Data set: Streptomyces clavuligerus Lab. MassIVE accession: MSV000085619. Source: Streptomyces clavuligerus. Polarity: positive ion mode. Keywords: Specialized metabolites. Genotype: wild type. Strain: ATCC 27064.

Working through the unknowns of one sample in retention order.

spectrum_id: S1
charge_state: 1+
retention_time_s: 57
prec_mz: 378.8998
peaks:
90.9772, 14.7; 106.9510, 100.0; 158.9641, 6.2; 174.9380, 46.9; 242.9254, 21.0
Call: Likely inorganic or metal-containing ion. (p = 0.80)

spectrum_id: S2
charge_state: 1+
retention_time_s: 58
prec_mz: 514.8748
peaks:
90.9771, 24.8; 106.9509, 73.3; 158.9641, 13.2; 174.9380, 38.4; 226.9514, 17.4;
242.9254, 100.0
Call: Likely inorganic or metal-containing ion. (p = 0.80)

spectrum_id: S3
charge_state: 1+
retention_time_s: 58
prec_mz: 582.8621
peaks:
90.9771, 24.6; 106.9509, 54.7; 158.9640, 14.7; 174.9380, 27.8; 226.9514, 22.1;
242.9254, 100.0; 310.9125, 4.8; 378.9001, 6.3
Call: Likely inorganic or metal-containing ion. (p = 0.80)

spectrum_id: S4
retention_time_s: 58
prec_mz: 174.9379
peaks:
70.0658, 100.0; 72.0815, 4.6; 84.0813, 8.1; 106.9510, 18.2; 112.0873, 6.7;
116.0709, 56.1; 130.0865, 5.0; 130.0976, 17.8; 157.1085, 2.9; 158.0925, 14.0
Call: Reads as salt cluster ion (C2H2O4Na2K+). A better scan would help confirm this. (p = 0.89)

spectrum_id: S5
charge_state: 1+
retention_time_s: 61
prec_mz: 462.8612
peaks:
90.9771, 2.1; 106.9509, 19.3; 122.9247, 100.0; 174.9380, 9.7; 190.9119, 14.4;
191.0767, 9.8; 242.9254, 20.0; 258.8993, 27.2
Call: Likely inorganic or metal-containing ion. (p = 0.80)

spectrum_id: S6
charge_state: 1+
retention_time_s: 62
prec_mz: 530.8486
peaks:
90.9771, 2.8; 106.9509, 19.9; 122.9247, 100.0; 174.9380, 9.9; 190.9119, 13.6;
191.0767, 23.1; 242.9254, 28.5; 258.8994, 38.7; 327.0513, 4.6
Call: Likely inorganic or metal-containing ion. (p = 0.80)

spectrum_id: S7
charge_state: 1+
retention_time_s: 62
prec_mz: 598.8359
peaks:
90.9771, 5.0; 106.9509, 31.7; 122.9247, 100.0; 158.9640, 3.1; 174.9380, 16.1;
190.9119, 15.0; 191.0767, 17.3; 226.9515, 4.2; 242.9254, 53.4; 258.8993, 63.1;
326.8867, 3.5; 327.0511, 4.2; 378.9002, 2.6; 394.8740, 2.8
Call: Likely inorganic or metal-containing ion. (p = 0.80)

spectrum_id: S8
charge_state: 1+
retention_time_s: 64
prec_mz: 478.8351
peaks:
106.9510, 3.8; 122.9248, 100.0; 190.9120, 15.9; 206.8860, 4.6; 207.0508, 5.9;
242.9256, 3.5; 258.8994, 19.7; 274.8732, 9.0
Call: Likely inorganic or metal-containing ion. (p = 0.80)

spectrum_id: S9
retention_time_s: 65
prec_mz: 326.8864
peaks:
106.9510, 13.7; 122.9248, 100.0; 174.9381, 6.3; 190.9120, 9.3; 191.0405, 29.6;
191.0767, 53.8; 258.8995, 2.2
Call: Likely inorganic or metal-containing ion. (p = 0.80)

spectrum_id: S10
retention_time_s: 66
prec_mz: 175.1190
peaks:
70.0658, 100.0 C4H8N+; 72.0814, 4.5 C4H10N+; 84.0813, 2.1; 112.0872, 7.3 C5H10N3+ (loss of CH5NO2); 116.0708, 48.4 C5H10NO2+ (*CCCC(N)C(=O)O);
130.0975, 20.2 C5H12N3O+ (loss of CH3NO); 157.1085, 3.2; 158.0924, 14.7 C6H12N3O2+ (loss of NH3); 175.1190, 49.3 C6H15N4O2+ (precursor)
Call: Likely Arginine, NC(N)=NCCCC(N)C(=O)O (C6H14N4O2, [M+H]+). Class: Carboxylic acids and derivatives. (p = 0.84).
Chance of each structure for C6H14N4O2 [M+H]+: 0.84 Arginine, NC(N)=NCCCC(N)C(=O)O | 0.16 other

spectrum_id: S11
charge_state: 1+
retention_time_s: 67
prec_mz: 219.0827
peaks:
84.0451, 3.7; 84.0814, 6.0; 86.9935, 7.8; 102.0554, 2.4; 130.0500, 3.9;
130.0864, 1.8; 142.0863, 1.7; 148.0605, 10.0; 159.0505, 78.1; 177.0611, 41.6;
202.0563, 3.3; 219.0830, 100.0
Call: No confident match or formula.

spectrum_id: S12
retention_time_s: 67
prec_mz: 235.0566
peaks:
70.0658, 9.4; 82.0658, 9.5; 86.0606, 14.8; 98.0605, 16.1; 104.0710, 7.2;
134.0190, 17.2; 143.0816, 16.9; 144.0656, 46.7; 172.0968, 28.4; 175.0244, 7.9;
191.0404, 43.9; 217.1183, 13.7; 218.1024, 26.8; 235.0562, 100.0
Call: The ion is C6H13KN4NaO2+. Another ion of the same compound would help confirm this.

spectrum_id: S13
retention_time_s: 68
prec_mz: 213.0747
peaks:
70.0659, 24.6 C4H8N+; 83.0610, 8.5 C4H7N2+; 110.0717, 100.0 C5H8N3+; 121.0763, 12.3; 123.0921, 13.2;
135.0919, 12.8; 139.0868, 9.2; 140.0684, 54.0; 142.0476, 16.2; 156.0770, 10.8 C6H10N3O2+ (loss of H4KN);
168.0637, 8.9; 169.0586, 10.4; 195.1126, 17.7; 196.0482, 21.1 C6H11KN3O2+ (loss of NH3)
Call: Likely Arginine, NC(N)=NCCCC(N)C(=O)O (C6H14N4O2, [M+K]+). Class: Carboxylic acids and derivatives. Another ion of the same compound would help confirm this. (p = 0.77)

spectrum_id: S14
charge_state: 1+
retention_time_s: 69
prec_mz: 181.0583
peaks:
87.0446, 0.8; 95.0609, 38.4 C5H7N2+ (loss of CH3NaO3); 97.0765, 20.1 C5H9N2+ (loss of CHNaO3); 119.0582, 15.1 C5H8N2Na+ (loss of CH2O3); 136.0870, 19.7;
137.0690, 0.9; 139.0978, 6.7; 140.0682, 4.3; 153.1135, 20.6; 163.0481, 1.3;
163.0978, 0.9; 164.0820, 1.2; 181.0584, 100.0 C6H10N2NaO3+ (precursor)
Call: Likely 5-hydroxyectoine, CC1=NC(C(=O)O)C(O)CN1 (C6H10N2O3, [M+Na]+). Class: Carboxylic acids and derivatives. Another ion of the same compound would help confirm this. (p = 0.86)

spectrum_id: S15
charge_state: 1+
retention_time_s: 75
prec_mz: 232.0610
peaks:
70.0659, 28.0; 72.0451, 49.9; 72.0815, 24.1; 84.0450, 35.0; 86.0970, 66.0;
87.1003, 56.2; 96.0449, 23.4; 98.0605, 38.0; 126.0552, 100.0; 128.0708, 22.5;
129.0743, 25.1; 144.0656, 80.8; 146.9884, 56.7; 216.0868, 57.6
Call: Low-mass fragments fit 126.0552 C6H8NO2+, 96.0449 C5H6NO+.

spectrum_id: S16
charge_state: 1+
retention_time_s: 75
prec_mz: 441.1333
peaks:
86.0970, 5.6 C5H12N+; 123.0113, 2.1; 126.0551, 4.5 C6H8NO2+; 144.0656, 4.6 C6H10NO3+; 144.9930, 8.5 C3H6NaO3S+;
146.9884, 5.7; 210.0795, 65.2 C7H16NO4S+; 211.0826, 10.3; 216.0867, 3.9; 232.0614, 100.0;
233.0645, 13.8; 234.0569, 79.4; 234.0970, 14.3 C9H16NO6+
Call: Ion formula probably C14H30N2NaO8S2+. Class: Oxazinanes. (p = 0.86)

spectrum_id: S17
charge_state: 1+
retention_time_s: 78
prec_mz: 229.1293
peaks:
70.0658, 41.9 C4H8N+; 82.0658, 5.3 C5H8N+; 84.0814, 24.1 C5H10N+; 100.0762, 13.9 C5H10NO+; 112.0873, 13.1 C5H10N3+;
127.0868, 8.8 C6H11N2O+; 128.0708, 39.4 C6H10NO2+; 158.0925, 6.4 C6H12N3O2+ (loss of C3H5NO); 169.0970, 5.3 C8H13N2O2+ (loss of CH4N2O); 170.0809, 16.8 C8H12NO3+ (loss of CH5N3);
170.0929, 14.4 C7H12N3O2+ (loss of C2H5NO); 184.1081, 6.0 C8H14N3O2+ (loss of CH3NO); 212.1030, 38.9 C9H14N3O3+ (loss of NH3); 229.1297, 100.0 C9H17N4O3+ (precursor)
Call: Ion C9H17N4O3+, likely [M+H]+ of C9H16N4O3; structure open. Class: Carboxylic acids and derivatives. (p = 0.77)

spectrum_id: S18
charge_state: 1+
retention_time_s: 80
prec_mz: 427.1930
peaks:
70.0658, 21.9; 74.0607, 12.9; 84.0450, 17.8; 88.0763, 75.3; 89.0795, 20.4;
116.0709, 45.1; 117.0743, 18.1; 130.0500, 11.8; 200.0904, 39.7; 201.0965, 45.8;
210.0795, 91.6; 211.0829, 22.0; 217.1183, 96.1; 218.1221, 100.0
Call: Low-mass fragments fit 130.0500 C5H8NO3+, 116.0709 C5H10NO2+, 88.0763 C4H10NO+.

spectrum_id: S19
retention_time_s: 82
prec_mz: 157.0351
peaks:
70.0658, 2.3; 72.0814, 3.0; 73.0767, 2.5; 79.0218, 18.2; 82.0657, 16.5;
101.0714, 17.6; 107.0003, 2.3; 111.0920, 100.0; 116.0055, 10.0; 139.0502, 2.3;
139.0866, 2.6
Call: Ion formula probably C4H13O2S2+. The call may need more than this one scan.

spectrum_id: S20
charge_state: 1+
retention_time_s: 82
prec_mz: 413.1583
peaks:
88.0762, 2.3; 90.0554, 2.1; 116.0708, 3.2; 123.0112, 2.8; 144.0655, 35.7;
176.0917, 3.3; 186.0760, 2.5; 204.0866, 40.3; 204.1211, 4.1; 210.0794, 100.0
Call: Neutral losses: C8H13NO5 to 210.0794. Low-mass fragments fit 144.0655 C6H10NO3+.

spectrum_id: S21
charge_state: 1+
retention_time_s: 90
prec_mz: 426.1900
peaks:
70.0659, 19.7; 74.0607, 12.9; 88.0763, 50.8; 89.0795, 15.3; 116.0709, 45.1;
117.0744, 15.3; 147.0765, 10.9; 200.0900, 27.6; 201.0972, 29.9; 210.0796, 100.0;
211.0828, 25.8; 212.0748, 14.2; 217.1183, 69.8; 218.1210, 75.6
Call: Low-mass fragments fit 147.0765 C5H11N2O3+, 116.0709 C5H10NO2+, 88.0763 C4H10NO+.

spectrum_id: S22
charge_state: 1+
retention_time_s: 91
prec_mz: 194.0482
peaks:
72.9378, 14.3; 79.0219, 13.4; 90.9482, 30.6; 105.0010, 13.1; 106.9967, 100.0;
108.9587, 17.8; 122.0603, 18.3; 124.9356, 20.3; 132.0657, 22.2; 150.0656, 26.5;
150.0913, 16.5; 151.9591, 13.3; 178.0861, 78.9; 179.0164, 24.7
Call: Low-mass fragments fit 132.0657 C5H10NO3+.

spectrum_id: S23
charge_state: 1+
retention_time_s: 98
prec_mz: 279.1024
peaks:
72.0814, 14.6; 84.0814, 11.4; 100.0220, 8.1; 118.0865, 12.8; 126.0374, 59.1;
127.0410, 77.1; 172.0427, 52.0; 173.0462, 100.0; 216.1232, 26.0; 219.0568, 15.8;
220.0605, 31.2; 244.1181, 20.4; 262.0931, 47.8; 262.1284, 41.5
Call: Low-mass fragments fit 118.0865 C5H12NO2+.

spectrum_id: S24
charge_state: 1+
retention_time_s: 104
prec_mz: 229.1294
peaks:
70.0658, 50.5 C4H8N+; 82.0657, 5.9 C5H8N+; 84.0813, 28.0 C5H10N+; 100.0761, 16.2 C5H10NO+; 112.0872, 13.7 C5H10N3+;
127.0867, 8.4 C6H11N2O+; 128.0707, 43.2 C6H10NO2+; 158.0924, 7.0 C6H12N3O2+ (loss of C3H5NO); 169.0969, 5.5 C8H13N2O2+ (loss of CH4N2O); 170.0808, 18.8 C8H12NO3+ (loss of CH5N3);
170.0927, 15.6 C7H12N3O2+ (loss of C2H5NO); 184.1080, 7.0 C8H14N3O2+ (loss of CH3NO); 212.1028, 39.8 C9H14N3O3+ (loss of NH3); 229.1294, 100.0 C9H17N4O3+ (precursor)
Call: Ion C9H17N4O3+, likely [M+H]+ of C9H16N4O3; structure open. Class: Carboxylic acids and derivatives. (p = 0.77)

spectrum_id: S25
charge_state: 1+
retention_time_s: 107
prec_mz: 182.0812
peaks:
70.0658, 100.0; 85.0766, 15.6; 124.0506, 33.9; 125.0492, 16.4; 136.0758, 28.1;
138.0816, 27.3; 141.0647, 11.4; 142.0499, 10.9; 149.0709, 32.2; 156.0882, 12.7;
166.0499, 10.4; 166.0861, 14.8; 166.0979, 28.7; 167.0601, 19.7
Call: The ion is C9H12NO3+. A better scan would help confirm this.

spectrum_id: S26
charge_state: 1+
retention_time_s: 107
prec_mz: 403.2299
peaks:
70.0658, 60.9 C4H8N+; 86.0970, 52.8 C5H12N+; 112.0873, 11.2 C5H10N3+; 115.0868, 7.9 C5H11N2O+; 116.0708, 18.8 C5H10NO2+;
130.0975, 7.6 C5H12N3O+; 141.1022, 8.5 C7H13N2O+; 156.1018, 10.5 C8H14NO2+; 156.1133, 10.0 C7H14N3O+; 158.0923, 19.5 C6H12N3O2+;
175.1189, 65.4 C6H15N4O2+; 201.1233, 39.3 C9H17N2O3+; 288.2028, 100.0 C12H26N5O3+; 403.2298, 92.2 C16H31N6O6+ (precursor)
Call: [M+H]+ of C16H30N6O6; a weak lead is aspartylleucylarginine, CC(C)CC(NC(=O)C(N)CC(=O)O)C(=O)NC(CCCN=C(N)N)C(=O)O or something close to it. (p = 0.52).
Chance of each structure for C16H30N6O6 [M+H]+: 0.29 aspartylleucylarginine, CC(C)CC(NC(=O)C(N)CC(=O)O)C(=O)NC(CCCN=C(N)N)C(=O)O | 0.10 Asp-Ile-Arg, CCC(C)C(NC(=O)C(N)CC(=O)O)C(=O)NC(CCCN=C(N)N)C(=O)O | 0.61 other

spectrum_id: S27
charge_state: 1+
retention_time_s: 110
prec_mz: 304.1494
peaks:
70.0658, 9.0 C4H8N+; 72.0814, 100.0 C4H10N+; 86.0970, 17.7 C5H12N+; 88.0399, 6.0 C3H6NO2+; 116.0709, 7.5 C5H10NO2+;
124.0395, 5.9 C6H6NO2+; 129.1024, 8.7 C6H13N2O+; 143.1179, 5.9 C7H15N2O+; 169.0971, 13.0 C8H13N2O2+; 170.0447, 5.8 C7H8NO4+;
185.0921, 11.8 C8H13N2O3+; 187.1077, 14.8 C8H15N2O3+; 205.0819, 21.1 C7H13N2O5+ (loss of C5H9NO); 215.1026, 23.4 C9H15N2O4+ (loss of C3H7NO2)
Call: Ion C12H22N3O6+, likely [M+H]+ of C12H21N3O6; structure open. Class: Polypeptides. (p = 0.97).
Chance of each structure for C12H21N3O6 [M+H]+: 0.30 Val-Asp-Ala, CC(NC(=O)C(CC(=O)O)NC(=O)C(N)C(C)C)C(=O)O | 0.70 other

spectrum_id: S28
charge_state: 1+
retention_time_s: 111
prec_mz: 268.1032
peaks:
71.0134, 14.3 C3H3O2+; 84.0814, 5.7 C5H10N+; 106.0502, 11.1 C3H8NO3+; 136.0618, 100.0 C5H6N5+; 137.0459, 4.3 C5H5N4O+;
139.1229, 6.1; 166.0723, 10.4 C6H8N5O+; 169.0585, 5.0; 192.0881, 6.2 C8H10N5O+ (loss of C2H4O3); 222.0981, 7.1 C9H12N5O2+ (loss of CH2O2);
223.1803, 4.6; 250.0929, 9.7 C10H12N5O3+ (loss of H2O); 250.1183, 4.5; 268.1030, 12.8 C10H14N5O4+ (precursor)
Call: Ion formula probably C10H14N5O4+. A better scan would help confirm this. (p = 0.73)

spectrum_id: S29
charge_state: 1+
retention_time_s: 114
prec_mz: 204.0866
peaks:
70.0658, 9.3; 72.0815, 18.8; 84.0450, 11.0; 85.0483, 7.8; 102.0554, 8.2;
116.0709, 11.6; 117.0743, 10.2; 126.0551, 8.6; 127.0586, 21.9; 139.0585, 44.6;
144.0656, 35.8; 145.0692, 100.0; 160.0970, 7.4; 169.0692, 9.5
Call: Ion C8H14NO5+, likely [M+H]+ of C8H13NO5; structure open. Much of the strong signal is not assigned to this ion.
